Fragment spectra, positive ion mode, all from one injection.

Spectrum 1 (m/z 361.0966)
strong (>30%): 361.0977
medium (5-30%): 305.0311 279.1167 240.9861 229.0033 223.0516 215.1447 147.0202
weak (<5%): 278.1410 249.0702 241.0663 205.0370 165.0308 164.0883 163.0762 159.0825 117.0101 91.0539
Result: Ion formula probably C15H23O6P2+. May be an in-source fragment. Confidence 0.56. RT 4.6 min.
Peak assignments: 361.0977 = C15H23O6P2+ precursor; 229.0033 = C5H11O6P2+; 223.0516 = C11H12O3P+; 163.0762 = C10H11O2+; 147.0202 = C5H8O3P+; 91.0539 = C7H7+

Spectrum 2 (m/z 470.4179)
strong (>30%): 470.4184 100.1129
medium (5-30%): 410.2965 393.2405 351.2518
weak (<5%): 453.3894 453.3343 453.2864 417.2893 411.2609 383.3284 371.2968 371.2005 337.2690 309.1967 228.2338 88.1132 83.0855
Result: The ion is C28H56NO4+. This scan alone may not settle the call. Confidence 0.94. RT 4.2 min.
Peak assignments: 470.4184 = C28H56NO4+ precursor; 228.2338 = C14H30NO+; 100.1129 = C6H14N+; 88.1132 = C5H14N+; 83.0855 = C6H11+

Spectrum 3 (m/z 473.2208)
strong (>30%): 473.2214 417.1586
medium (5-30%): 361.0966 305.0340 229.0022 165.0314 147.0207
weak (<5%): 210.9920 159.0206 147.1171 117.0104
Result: Mass differences fit C4H8 to 417.1586. Ranked ion formulas (unconfirmed): C23H39O6P2+ 0.27. RT 4.5 min.

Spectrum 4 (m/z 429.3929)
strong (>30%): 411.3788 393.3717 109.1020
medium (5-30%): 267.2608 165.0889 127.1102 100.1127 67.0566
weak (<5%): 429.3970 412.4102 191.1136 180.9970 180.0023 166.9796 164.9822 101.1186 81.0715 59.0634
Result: Mass differences fit 2 H2O to 393.3717. By mass alone: 109.1020 C8H13+, 100.1127 C6H14N+. RT 4.6 min.

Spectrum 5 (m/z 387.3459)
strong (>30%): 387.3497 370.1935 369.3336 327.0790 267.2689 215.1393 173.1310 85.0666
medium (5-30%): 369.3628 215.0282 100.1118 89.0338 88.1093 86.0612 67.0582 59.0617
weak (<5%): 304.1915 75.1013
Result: The ion is C23H47O4+. RT 4.0 min.

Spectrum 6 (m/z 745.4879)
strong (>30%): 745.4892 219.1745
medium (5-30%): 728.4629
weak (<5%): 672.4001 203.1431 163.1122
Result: Tentatively CC(C)(C)c1cc(Cn2c(=O)n(Cc3cc(C(C)(C)C)c(O)c(C(C)(C)C)c3)c(=O)n(Cc3cc(C(C)(C)C)c(O)c(C(C)(C)C)c3)c2=O)ccc1O (C44H61N3O6, [M+NH4]+). Class: Benzene and substituted derivatives. Confidence 0.67. RT 4.1 min.
Structure candidates for C44H61N3O6 [M+NH4]+, most likely first: CC(C)(C)c1cc(Cn2c(=O)n(Cc3cc(C(C)(C)C)c(O)c(C(C)(C)C)c3)c(=O)n(Cc3cc(C(C)(C)C)c(O)c(C(C)(C)C)c3)c2=O)ccc1O: 0.67; other: 0.33
Peak assignments: 745.4892 = C44H65N4O6+ precursor; 728.4629 = C44H62N3O6+ loss of NH3; 219.1745 = C15H23O+; 163.1122 = C11H15O+

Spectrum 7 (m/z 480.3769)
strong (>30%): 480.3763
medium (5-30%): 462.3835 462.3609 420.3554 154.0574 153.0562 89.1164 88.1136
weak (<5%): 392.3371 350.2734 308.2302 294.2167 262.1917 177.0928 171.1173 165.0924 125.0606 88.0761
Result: Mass differences fit C2H4O2 to 420.3554. By mass alone: 171.1173 C13H15+, 125.0606 C7H9O2+, 88.0761 C4H10NO+. RT 4.1 min.

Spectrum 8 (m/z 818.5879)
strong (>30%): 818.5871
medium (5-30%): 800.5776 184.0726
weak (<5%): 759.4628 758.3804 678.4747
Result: Ion C44H85NO10P+, likely [M+H]+ of C44H84NO10P; structure open. Confidence 0.80. RT 4.3 min.
Peak assignments: 818.5871 = C44H85NO10P+ precursor; 800.5776 = C44H83NO9P+ loss of H2O; 678.4747 = C35H69NO9P+; 184.0726 = C5H15NO4P+

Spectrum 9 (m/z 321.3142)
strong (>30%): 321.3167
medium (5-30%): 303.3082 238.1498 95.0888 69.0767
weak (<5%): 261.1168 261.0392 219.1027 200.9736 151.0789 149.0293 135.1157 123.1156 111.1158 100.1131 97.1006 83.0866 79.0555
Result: The ion is C22H41O+. This scan alone may not settle the call. RT 4.5 min.

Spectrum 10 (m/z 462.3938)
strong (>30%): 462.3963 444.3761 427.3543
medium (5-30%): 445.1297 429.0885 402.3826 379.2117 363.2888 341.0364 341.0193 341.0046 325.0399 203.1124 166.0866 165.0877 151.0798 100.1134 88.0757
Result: Ion formula probably C29H52NO3+. RT 4.1 min.

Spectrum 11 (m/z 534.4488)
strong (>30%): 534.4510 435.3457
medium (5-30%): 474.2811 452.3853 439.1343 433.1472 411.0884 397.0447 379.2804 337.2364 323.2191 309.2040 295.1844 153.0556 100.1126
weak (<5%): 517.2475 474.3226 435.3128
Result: By mass alone: 153.0556 C8H9O3+, 100.1126 C6H14N+. Ranked ion formulas (unconfirmed): C33H60NO4+ 0.44. RT 4.5 min.

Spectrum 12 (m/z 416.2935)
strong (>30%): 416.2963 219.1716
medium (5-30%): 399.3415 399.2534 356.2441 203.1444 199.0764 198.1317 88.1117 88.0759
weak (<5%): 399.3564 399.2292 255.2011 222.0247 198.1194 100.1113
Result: By mass alone: 88.1117 C5H14N+, 88.0759 C4H10NO+. RT 4.5 min.

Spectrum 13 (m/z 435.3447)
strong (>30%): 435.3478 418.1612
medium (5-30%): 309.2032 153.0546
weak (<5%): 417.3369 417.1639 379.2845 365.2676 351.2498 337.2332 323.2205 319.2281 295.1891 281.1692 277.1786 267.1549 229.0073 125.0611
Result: Ion formula probably C27H47O4+. This scan alone may not settle the call. Much of the strong signal is not assigned to this ion. RT 4.5 min.

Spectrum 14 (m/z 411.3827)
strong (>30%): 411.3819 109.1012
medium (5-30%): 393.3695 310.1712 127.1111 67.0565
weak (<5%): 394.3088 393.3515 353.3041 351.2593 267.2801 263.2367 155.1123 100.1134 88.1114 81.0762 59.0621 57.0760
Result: Ion formula probably C26H51O3+. This scan alone may not settle the call. Confidence 0.77. RT 4.6 min.
Peak assignments: 411.3819 = C26H51O3+ precursor; 353.3041 = C22H41O3+ loss of C4H10; 127.1111 = C8H15O+; 109.1012 = C8H13+

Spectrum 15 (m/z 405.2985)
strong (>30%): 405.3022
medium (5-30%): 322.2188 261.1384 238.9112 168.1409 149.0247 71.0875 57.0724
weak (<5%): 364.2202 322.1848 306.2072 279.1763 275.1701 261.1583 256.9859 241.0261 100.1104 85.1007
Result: The ion is C25H41O4+. RT 4.2 min.

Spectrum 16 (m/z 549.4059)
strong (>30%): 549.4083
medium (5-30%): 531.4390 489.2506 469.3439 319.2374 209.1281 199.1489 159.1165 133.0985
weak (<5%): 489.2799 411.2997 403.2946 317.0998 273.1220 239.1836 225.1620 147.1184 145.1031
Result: By mass alone: 159.1165 C12H15+. RT 4.5 min.

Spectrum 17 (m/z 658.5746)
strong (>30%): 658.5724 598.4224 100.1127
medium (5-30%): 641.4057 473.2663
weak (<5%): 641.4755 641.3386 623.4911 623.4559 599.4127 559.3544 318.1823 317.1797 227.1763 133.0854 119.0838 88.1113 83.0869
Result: Ion formula probably C42H76NO4+. This scan alone may not settle the call. RT 4.0 min.

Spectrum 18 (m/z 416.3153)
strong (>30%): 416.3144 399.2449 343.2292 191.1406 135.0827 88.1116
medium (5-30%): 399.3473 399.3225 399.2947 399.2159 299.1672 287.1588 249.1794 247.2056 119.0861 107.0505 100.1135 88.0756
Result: The ion is C26H42NO3+. This scan alone may not settle the call. RT 4.3 min.

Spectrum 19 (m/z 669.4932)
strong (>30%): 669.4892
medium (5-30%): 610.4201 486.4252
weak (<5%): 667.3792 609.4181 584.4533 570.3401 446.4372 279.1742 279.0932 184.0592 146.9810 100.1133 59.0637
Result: Ion C35H71N2NaO6P+, likely [M+Na]+ of C35H71N2O6P; structure open. Confidence 0.82. RT 4.3 min.
Peak assignments: 669.4892 = C35H71N2NaO6P+ precursor; 610.4201 = C32H62NNaO6P+ loss of C3H9N; 279.1742 = C20H23O+

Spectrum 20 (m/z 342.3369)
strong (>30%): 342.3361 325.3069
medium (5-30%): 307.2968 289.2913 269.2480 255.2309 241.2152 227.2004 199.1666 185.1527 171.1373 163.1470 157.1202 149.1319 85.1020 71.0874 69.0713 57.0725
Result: The ion is C21H44NO2+. This scan alone may not settle the call. RT 4.0 min.

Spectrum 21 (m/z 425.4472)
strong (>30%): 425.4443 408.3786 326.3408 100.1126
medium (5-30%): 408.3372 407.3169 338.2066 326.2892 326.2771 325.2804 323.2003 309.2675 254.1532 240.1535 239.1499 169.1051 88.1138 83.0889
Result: Ion formula probably C27H57N2O+. This scan alone may not settle the call. Confidence 0.71. RT 4.0 min.
Peak assignments: 425.4443 = C27H57N2O+ precursor; 326.3408 = C21H44NO+ loss of C6H13N; 100.1126 = C6H14N+

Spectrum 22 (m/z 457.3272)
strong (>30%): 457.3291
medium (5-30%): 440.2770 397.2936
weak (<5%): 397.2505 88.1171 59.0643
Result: Ion formula probably C27H46NaO4+. Another ion of the same compound would help confirm this. RT 4.5 min.

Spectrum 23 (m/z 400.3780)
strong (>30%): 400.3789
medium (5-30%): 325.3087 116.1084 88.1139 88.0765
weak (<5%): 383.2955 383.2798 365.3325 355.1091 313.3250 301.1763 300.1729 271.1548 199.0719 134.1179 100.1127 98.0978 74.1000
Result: Ion C24H50NO3+, likely [M+H]+ of C24H49NO3; structure open. RT 4.3 min.

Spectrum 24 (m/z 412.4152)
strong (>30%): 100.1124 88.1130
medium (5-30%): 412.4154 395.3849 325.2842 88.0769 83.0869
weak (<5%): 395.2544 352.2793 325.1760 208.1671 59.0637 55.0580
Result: Ion formula probably C26H54NO2+. This scan alone may not settle the call. Confidence 0.87. RT 4.0 min.
Peak assignments: 412.4154 = C26H54NO2+ precursor; 100.1124 = C6H14N+; 88.1130 = C5H14N+

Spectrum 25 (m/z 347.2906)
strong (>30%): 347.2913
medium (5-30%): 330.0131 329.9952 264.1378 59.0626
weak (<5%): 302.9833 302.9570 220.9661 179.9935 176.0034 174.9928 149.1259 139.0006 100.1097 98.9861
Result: The ion is C21H40NaO2+. Another ion of the same compound would help confirm this. RT 4.0 min.

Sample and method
Species: Homo sapiens
Study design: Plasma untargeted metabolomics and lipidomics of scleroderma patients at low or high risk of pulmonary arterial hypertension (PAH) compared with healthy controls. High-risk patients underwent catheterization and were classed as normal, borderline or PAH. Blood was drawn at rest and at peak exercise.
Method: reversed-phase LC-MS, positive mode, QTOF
Clinical group: healthy control
Treatment: peak exercise
Material: plasma
Title: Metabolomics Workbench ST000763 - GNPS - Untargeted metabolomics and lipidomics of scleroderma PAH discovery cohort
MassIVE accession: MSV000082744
